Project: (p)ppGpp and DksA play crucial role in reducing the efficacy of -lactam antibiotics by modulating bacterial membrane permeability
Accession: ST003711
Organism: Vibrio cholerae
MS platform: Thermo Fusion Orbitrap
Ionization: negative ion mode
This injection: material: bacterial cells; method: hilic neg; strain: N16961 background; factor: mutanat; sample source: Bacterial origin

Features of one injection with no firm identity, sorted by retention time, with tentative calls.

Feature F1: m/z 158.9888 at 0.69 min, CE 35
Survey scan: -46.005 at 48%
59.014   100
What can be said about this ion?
Formula candidates: C3H8ClO3S-, score 0.10.

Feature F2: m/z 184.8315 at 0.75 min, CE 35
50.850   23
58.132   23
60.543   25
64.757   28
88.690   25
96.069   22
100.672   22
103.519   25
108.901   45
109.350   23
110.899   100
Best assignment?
Likely inorganic or metal-containing ion. A better scan would help confirm this. Estimated probability 0.78.

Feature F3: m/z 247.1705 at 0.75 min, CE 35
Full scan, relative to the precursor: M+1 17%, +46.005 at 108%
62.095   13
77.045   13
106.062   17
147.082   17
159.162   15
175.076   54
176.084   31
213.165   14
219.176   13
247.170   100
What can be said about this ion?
Ion formula probably C16H23O2-. Estimated probability 0.82.
Chance of each structure for C16H24O2 [M-H]-: Cc1cc(C(C)(C)CC(C)(C)C)cc(C=O)c1O, p=0.11; 2,5-bis(2-methylbutan-2-yl)cyclohexa-2,5-diene-1,4-dione, CCC(C)(C)C1=CC(=O)C(C(C)(C)CC)=CC1=O, p=0.10; Cc1cc(C=O)c(O)c(C(C)(C)CC(C)(C)C)c1, p=0.03; none of these, p=0.76
Annotated peaks: 147.082 = C10H11O-; 175.076 = C11H11O2- (loss of C5H12); 176.084 = C11H12O2-•; 247.170 = precursor

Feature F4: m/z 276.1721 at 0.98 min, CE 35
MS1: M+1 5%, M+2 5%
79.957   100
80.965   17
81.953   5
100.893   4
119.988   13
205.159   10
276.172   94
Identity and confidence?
Tentatively tetradec-1-ene-1-sulfonic acid, CCCCCCCCCCCCC=CS(=O)(=O)O or a related isomer (C14H28O3S, [M-H]-). Class: Organic sulfonic acids and derivatives. The selected precursor is its M+1 isotope peak. Estimated probability 0.51.

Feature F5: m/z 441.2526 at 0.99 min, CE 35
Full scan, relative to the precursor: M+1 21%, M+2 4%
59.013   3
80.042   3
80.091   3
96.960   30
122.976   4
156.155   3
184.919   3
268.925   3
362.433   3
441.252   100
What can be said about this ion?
Ion formula probably C20H41O8S-. Estimated probability 0.55.
Chance of each structure for C20H42O8S [M-H]-: CCCCCCCCCCCCOCCOCCOCCOCCOS(=O)(=O)O, p=0.16; CCCCCCCCOCCCOCCCOCCCOCCCOS(=O)(=O)O, p=0.03; none of these, p=0.81
Annotated peaks: 59.013 = C2H3O2-; 96.960 = HO4S-; 122.976 = C2H3O4S-; 441.252 = precursor

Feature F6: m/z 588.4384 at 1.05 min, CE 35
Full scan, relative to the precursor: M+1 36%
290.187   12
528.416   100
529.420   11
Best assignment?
Mass differences fit C2H4O2 to 528.416. Formula candidates: C34H58N3O5-, score 0.50.

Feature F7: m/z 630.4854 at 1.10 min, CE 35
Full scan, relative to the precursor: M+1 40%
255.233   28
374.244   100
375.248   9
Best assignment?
Formula candidates: C37H64N3O5-, score 0.54. The first would be C37H65N3O5 as [M-H]-. If C37H64N3O5-: peaks explained: 374.244 C21H32N3O3-, 255.233 C16H31O2-.

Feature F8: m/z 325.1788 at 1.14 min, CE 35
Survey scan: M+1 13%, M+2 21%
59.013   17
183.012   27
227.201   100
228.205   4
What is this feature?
Mass differences fit H3PO4 to 227.201. Formula candidates: C14H30O6P-, score 0.79; C15H30ClO5-, score 0.08. The first would be C14H31O6P as [M-H]-. If C14H30O6P-: assigned ions: 227.201 C14H27O2-, 59.013 C2H3O2-.

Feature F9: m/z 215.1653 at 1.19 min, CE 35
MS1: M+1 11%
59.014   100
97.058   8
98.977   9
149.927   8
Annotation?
Likely formula C12H24O3 ([M-H]-, ion C12H23O3-). Estimated probability 0.86.
Chance of each structure for C12H24O3 [M-H]-: 3-hydroxylauric acid, CCCCCCCCCC(O)CC(=O)O, p=0.32; none of these, p=0.68
Annotated peaks: 59.014 = C2H3O2-

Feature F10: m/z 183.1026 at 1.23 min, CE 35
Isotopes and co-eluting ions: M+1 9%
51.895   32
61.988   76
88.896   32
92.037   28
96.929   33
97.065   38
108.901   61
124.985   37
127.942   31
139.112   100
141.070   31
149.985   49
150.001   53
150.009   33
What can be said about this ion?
Ion formula probably C10H15O3-. Much of the strong signal is not assigned to this ion.

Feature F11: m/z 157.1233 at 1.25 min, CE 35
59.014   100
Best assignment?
Likely formula C9H18O2 ([M-H]-, ion C9H17O2-). A better scan would help confirm this. Estimated probability 0.79. The spectrum may be mixed.
Chance of each structure for C9H18O2 [M-H]-: Heptyl acetate, CCCCCCCOC(C)=O, p=0.20; none of these, p=0.80
Annotated peaks: 59.014 = C2H3O2- (loss of C7H14)

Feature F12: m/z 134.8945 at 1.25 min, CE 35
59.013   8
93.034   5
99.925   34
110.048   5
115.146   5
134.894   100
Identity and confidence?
Unknown.

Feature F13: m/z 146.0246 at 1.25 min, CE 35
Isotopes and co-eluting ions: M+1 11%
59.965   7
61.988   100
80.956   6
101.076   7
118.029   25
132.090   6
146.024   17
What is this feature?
Ion formula probably C8H4NO2-. A better scan would help confirm this. Much of the strong signal is not assigned to this ion.

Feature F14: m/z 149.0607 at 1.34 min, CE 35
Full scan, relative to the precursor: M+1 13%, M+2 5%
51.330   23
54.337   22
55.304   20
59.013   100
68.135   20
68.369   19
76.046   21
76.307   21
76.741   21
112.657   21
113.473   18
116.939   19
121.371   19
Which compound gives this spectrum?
Likely formula C9H10O2 ([M-H]-, ion C9H9O2-). Much of the strong signal is not assigned to this ion.

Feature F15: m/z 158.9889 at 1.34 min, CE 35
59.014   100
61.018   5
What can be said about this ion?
Formula candidates: C3H8ClO3S-, score 0.09. The spectrum may be mixed.
